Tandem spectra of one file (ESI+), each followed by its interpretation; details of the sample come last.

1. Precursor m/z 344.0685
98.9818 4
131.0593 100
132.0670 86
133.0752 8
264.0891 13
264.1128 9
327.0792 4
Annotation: Tentative formulas, best first: C16H14N3O4S+, score 0.61. Top candidate: [M+H]+ of C16H13N3O4S. Assuming C16H14N3O4S+: assigned ions: 264.1128 C16H14N3O+, 133.0752 C8H9N2+, 131.0593 C8H7N2+. Retention time: 0.4 min.

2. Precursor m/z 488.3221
57.0709 5 C4H9+
89.0583 31 C4H9O2+
133.0875 13
134.0593 9
151.0951 6 C6H15O4+
177.1077 7
195.1222 45 C8H19O5+
320.1077 7
347.3152 7 C20H43O4+
376.1712 13
391.3409 100 C22H47O5+
Annotation: Likely CCCCCCCCCCCCCCOCCOCCOCCOCCOS(=O)(=O)O or a close isomer (C22H46O8S, [M+NH4]+). Class: Organic sulfuric acids and derivatives. Confidence 0.71. Retention time: 0.4 min.
Possible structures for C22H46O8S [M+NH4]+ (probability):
  CCCCCCCCCCCCCCOCCOCCOCCOCCOS(=O)(=O)O 71%
  something else 29%

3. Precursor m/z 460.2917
71.0853 5 C5H11+
85.1014 5 C6H13+
89.0586 31 C4H9O2+
99.1158 5 C7H15+
107.0696 5 C4H11O3+
113.1322 4 C8H17+
133.0852 24 C6H13O3+
151.0950 6 C6H15O4+
177.1106 5 C8H17O4+
195.1219 38 C8H19O5+
257.2503 10
363.3122 100 C20H43O5+
404.2059 12
408.9896 13
426.0280 49
Annotation: Likely CCCCCCCCCCCCOCCOCCOCCOCCOS(=O)(=O)O or a close isomer (C20H42O8S, [M+NH4]+). Class: Organic sulfuric acids and derivatives. Confidence 0.72. Retention time: 0.5 min.
Possible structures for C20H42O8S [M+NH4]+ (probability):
  CCCCCCCCCCCCOCCOCCOCCOCCOS(=O)(=O)O 72%
  something else 28%

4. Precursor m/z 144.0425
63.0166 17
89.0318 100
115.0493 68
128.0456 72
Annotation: Tentative composition C9H6NO+. Another ion of the same compound would help confirm this. Retention time: 0.5 min.

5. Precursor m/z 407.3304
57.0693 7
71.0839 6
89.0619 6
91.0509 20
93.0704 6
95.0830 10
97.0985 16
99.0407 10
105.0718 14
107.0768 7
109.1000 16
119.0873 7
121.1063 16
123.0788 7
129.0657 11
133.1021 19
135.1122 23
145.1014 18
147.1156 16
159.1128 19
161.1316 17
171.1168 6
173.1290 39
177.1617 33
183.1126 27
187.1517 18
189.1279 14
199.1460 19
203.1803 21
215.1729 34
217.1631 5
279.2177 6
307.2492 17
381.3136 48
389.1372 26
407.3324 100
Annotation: By mass alone: 93.0704 C7H9+, 71.0839 C5H11+, 57.0693 C4H9+. Retention time: 0.5 min.

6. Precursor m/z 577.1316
425.1259 6 C23H21O8+
455.1277 5
480.4034 32
501.1196 62 C28H21O9+
515.1467 24
517.1133 12 C28H21O10+
527.0934 25 C29H19O10+
531.1184 4
533.1469 9 C29H25O10+
545.1117 100 C29H21O11+
559.1146 12 C30H23O11+
559.1300 6
Annotation: Tentative composition C30H25O12+. Confidence 0.55. Retention time: 0.5 min.

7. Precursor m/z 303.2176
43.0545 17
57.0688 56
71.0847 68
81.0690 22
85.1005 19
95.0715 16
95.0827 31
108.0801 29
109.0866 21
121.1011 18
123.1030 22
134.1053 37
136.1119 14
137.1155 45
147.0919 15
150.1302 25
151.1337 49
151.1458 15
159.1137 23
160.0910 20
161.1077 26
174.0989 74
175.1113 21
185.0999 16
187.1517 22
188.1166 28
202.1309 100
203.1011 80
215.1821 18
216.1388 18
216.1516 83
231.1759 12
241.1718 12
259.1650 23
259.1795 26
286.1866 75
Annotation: By mass alone: 85.1005 C6H13+, 71.0847 C5H11+, 57.0688 C4H9+, 43.0545 C3H7+. Retention time: 0.5 min.

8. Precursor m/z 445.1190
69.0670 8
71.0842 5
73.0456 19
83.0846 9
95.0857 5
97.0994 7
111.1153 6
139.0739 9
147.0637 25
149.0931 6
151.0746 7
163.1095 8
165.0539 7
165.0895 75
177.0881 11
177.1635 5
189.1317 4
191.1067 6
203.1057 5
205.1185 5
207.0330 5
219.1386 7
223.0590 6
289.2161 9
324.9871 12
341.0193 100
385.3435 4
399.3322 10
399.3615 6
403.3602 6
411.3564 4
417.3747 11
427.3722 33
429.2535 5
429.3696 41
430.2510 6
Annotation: By mass alone: 111.1153 C8H15+, 97.0994 C7H13+, 95.0857 C7H11+, 83.0846 C6H11+. Retention time: 0.5 min.

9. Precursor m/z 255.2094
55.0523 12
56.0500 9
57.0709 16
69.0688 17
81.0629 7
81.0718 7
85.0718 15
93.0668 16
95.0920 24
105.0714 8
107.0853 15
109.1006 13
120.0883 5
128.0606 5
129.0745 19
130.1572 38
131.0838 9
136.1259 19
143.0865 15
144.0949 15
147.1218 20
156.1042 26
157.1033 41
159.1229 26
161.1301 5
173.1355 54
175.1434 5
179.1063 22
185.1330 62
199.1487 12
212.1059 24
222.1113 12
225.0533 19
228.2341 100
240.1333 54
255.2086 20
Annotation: Losses from the precursor: C4H8 to 199.1487. By mass alone: 69.0688 C5H9+, 57.0709 C4H9+, 56.0500 C3H6N+, 55.0523 C4H7+. Retention time: 0.5 min.

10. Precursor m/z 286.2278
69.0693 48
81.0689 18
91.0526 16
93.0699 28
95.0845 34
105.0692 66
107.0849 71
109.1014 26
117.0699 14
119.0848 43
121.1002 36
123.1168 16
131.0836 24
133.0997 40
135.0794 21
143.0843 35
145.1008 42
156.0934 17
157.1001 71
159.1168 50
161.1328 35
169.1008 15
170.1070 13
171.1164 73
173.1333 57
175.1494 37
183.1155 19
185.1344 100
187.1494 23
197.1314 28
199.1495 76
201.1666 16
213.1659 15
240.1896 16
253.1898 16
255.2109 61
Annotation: By mass alone: 123.1168 C9H15+, 109.1014 C8H13+, 69.0693 C5H9+. Retention time: 0.5 min.

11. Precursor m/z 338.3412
43.0538 12 C3H7+
55.0535 31 C4H7+
57.0692 56 C4H9+
67.0532 22 C5H7+
69.0691 98 C5H9+
71.0846 48 C5H11+
81.0689 46 C6H9+
83.0848 100 C6H11+
85.1003 28 C6H13+
86.0593 16 C4H8NO+
93.0689 28 C7H9+
95.0846 56 C7H11+
97.0645 21 C6H9O+
97.1004 89 C7H13+
100.0750 34 C5H10NO+
107.0846 33 C8H11+
109.1001 39 C8H13+
111.0800 35 C7H11O+
111.1158 39 C8H15+
114.0905 42 C6H12NO+
121.1010 45 C9H13+
123.1159 18 C9H15+
125.0964 26 C8H13O+
128.1060 21 C7H14NO+
135.1167 53 C10H15+
139.1111 16 C9H15O+
140.0070 25
142.0226 11
149.1321 33 C11H17+
157.0335 26
163.1470 19 C12H19+
180.0122 24
182.0274 11
303.3048 25 C22H39+
321.3171 15 C22H41O+
338.3425 27 precursor
Annotation: Likely formula C22H43NO ([M+H]+, ion C22H44NO+). Class: Fatty Acyls. Confidence 0.93. Retention time: 0.5 min.

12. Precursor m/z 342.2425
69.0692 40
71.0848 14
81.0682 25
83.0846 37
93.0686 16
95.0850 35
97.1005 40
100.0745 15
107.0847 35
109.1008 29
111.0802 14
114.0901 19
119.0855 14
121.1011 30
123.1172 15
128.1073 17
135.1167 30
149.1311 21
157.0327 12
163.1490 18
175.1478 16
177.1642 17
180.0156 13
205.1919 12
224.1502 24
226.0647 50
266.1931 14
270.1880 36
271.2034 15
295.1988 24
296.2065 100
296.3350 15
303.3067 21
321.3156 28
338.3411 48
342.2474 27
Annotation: By mass alone: 163.1490 C12H19+, 123.1172 C9H15+, 121.1011 C9H13+, 97.1005 C7H13+, 83.0846 C6H11+, 71.0848 C5H11+, 69.0692 C5H9+. Retention time: 0.5 min.

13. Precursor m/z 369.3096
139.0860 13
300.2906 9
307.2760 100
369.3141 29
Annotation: Tentative formulas, best first: C21H41N2O3+, score 0.86. Top candidate: [M+H]+ of C21H40N2O3. Assuming C21H41N2O3+: assigned ions: 307.2760 C19H35N2O+, 300.2906 C18H38NO2+, 139.0860 C7H11N2O+. Retention time: 0.5 min.

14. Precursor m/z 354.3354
45.0328 17 C2H5O+
57.0692 23 C4H9+
67.0528 10 C5H7+
69.0692 30 C5H9+
71.0849 33 C5H11+
81.0690 29 C6H9+
83.0846 29 C6H11+
85.1008 24 C6H13+
89.0587 100
90.0627 16
93.0687 7 C7H9+
95.0850 42 C7H11+
97.1008 26 C7H13+
107.0840 8 C8H11+
109.1018 16 C8H13+
111.0791 6 C7H11O+
111.1166 9 C8H15+
119.0870 6
121.0998 11 C9H13+
123.1149 13 C9H15+
133.0862 51
133.1025 7 C10H13+
134.0885 8
135.1171 10 C10H15+
137.1315 8 C10H17+
153.1278 7 C10H17O+
155.1419 9 C10H19O+
161.1316 6 C12H17+
177.1132 7
189.1641 6 C14H21+
195.1214 33
196.1255 7
197.1283 14
301.2887 8 C22H37+
319.3001 17 C22H39O+
354.3356 10 precursor
Annotation: Tentative composition C22H44NO2+. Confidence 0.81. Retention time: 0.6 min.

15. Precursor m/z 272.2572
44.0490 4 C2H6N+
57.0693 7 C4H9+
58.0638 4 C3H8N+
86.0591 14 C4H8NO+
100.0748 16 C5H10NO+
118.0866 5 C5H12NO2+
156.0383 5
212.2381 100 C14H30N+
230.2495 23 C14H32NO+
254.2492 96 C16H32NO+
272.2596 32 precursor
Annotation: Likely N-dodecyl-N-(2-hydroxyethyl)acetamide, CCCCCCCCCCCCN(CCO)C(C)=O or a close isomer (C16H33NO2, [M+H]+). Confidence 0.70. Retention time: 0.6 min.
Possible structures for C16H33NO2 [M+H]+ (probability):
  N-dodecyl-N-(2-hydroxyethyl)acetamide, CCCCCCCCCCCCN(CCO)C(C)=O 70%
  something else 30%

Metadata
Preparation in this study: UPLC-QTOF-MS of vinegar, positive mode.
Study design: Metabolites in vinegar were profiled by UPLC-QTOF-MS.
Run type: pooled QC
Method: positive mode UPLC-QTOF
Dataset: Analysis of metabolites in vinegar using UPLC-Qtof-MS
MassIVE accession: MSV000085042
